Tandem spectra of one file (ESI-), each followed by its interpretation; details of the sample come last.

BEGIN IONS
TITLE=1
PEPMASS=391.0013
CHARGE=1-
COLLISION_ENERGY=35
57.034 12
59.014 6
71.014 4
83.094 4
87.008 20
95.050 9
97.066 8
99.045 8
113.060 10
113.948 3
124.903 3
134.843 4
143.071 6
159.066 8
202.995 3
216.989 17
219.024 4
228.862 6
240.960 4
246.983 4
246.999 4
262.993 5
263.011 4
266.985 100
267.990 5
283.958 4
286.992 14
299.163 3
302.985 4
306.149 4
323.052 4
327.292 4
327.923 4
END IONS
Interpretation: No confident match or formula. It comes off at 14.7 min.

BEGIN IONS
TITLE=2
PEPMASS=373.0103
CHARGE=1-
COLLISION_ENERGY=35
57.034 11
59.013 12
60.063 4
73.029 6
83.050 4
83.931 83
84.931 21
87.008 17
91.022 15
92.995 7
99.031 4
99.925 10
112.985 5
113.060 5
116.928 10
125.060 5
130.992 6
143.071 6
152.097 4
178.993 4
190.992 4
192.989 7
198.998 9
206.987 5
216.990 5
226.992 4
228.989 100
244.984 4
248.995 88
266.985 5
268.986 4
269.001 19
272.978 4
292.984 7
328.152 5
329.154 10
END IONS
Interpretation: No annotation. It comes off at 14.7 min.

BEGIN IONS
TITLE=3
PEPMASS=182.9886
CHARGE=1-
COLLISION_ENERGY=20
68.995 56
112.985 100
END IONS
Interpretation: Composition C3HF6O2-; not identified further. Class: Organooxygen compounds. Estimated probability 0.99. It comes off at 14.7 min.
Annotated peaks: 112.985 = C2F3O2- (loss of CHF3); 68.995 = CF3-

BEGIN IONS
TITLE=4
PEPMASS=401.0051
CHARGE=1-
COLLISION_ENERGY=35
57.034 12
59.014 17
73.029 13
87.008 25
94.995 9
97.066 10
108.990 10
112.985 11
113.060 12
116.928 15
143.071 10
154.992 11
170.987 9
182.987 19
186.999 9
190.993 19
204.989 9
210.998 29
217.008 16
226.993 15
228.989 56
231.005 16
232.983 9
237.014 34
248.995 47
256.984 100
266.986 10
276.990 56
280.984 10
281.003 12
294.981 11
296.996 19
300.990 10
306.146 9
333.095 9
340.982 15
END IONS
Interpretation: Unknown. The spectrum may be mixed. It comes off at 14.7 min.

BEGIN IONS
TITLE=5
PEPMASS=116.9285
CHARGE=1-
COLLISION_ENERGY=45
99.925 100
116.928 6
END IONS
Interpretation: Likely inorganic or metal-containing ion. A better scan would help confirm this. Estimated probability 0.78. It comes off at 14.8 min.

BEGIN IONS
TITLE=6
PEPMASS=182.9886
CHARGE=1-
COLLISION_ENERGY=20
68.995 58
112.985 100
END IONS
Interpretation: Composition C3HF6O2-; not identified further. Class: Organooxygen compounds. Estimated probability 0.99. It comes off at 14.8 min.
Annotated peaks: 112.985 = C2F3O2- (loss of CHF3); 68.995 = CF3-

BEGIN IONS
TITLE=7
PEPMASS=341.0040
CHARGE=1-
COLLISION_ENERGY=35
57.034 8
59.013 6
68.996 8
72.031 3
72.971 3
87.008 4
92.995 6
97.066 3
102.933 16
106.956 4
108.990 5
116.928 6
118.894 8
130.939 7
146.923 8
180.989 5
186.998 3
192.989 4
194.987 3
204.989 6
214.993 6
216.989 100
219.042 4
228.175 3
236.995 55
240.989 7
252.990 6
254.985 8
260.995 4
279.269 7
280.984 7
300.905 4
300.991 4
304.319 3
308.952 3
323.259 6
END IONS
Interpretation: Unassigned. It comes off at 14.9 min.

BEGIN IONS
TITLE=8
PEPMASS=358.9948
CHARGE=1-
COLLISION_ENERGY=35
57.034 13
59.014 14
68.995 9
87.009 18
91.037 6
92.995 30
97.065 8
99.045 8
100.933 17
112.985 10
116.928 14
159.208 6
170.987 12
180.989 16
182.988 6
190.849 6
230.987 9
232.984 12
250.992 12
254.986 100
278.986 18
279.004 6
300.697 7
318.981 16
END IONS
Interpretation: Likely inorganic or metal-containing ion. A better scan would help confirm this. Estimated probability 0.78. It comes off at 14.9 min.

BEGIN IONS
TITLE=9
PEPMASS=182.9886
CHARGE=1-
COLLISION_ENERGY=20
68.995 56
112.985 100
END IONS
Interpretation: Composition C3HF6O2-; not identified further. Class: Organooxygen compounds. Estimated probability 0.99. It comes off at 14.9 min.
Annotated peaks: 112.985 = C2F3O2- (loss of CHF3); 68.995 = CF3-

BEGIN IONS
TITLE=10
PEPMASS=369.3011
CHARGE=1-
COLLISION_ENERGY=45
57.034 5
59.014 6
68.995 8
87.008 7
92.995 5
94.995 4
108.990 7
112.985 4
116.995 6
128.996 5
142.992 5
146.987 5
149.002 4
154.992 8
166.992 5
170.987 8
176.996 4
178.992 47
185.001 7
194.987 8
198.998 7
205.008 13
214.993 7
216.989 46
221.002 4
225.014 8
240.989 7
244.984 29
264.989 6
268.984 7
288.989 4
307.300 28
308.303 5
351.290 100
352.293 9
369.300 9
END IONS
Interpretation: C22H41O4-; most likely C22H42O4 as [M-H]-. No structure assigned. Some main peaks are unassigned, so the spectrum may be mixed. The spectrum may be mixed. It comes off at 14.9 min.

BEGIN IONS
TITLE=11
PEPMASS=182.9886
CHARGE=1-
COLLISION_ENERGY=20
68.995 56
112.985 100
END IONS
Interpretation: Composition C3HF6O2-; not identified further. Estimated probability 0.99. It comes off at 15.0 min.
Annotated peaks: 112.985 = C2F3O2- (loss of CHF3); 68.995 = CF3-

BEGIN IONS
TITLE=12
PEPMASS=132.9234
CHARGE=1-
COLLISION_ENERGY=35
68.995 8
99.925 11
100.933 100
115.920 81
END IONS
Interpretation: Likely inorganic or metal-containing ion. Estimated probability 0.80. It comes off at 15.0 min.

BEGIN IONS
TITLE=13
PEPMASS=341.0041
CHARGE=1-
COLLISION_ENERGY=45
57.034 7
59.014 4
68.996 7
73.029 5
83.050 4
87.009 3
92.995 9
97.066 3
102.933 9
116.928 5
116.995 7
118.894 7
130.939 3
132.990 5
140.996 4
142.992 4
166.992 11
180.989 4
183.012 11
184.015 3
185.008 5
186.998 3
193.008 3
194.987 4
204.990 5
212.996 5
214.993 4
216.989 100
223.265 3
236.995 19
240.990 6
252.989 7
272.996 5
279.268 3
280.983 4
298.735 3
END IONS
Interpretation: Unassigned. It comes off at 15.0 min.

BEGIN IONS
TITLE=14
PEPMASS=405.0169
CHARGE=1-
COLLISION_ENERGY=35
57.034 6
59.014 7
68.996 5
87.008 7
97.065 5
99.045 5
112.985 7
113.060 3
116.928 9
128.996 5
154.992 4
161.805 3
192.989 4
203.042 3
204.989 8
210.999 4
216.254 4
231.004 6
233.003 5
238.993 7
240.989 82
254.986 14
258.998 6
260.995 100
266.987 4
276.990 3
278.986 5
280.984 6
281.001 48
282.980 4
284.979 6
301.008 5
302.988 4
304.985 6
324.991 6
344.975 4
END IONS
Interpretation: No confident match or formula. It comes off at 15.1 min.

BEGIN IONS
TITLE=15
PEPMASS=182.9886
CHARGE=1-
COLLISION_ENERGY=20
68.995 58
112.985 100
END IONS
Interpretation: Composition C3HF6O2-; not identified further. Class: Organooxygen compounds. Estimated probability 0.99. It comes off at 15.2 min.
Annotated peaks: 112.985 = C2F3O2- (loss of CHF3); 68.995 = CF3-

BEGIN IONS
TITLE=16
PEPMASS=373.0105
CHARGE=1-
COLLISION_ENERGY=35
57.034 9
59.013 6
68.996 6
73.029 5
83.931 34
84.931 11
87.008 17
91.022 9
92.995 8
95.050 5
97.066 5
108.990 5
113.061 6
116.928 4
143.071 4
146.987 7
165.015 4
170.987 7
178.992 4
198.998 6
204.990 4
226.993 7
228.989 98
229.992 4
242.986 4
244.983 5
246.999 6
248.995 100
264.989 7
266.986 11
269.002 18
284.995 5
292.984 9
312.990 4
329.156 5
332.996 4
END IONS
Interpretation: Not annotated. It comes off at 15.2 min.

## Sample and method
Organism: Homo sapiens
Mass spectrometer: Thermo Orbitrap Fusion Lumos Tribrid
Preparation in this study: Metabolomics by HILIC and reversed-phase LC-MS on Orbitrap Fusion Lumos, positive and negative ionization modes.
Material: CAR-T cells
Treatment: untreated control
Health: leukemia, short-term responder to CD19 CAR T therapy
Method: reversed-phase negative mode
Sample: outcome: Short term responders
Data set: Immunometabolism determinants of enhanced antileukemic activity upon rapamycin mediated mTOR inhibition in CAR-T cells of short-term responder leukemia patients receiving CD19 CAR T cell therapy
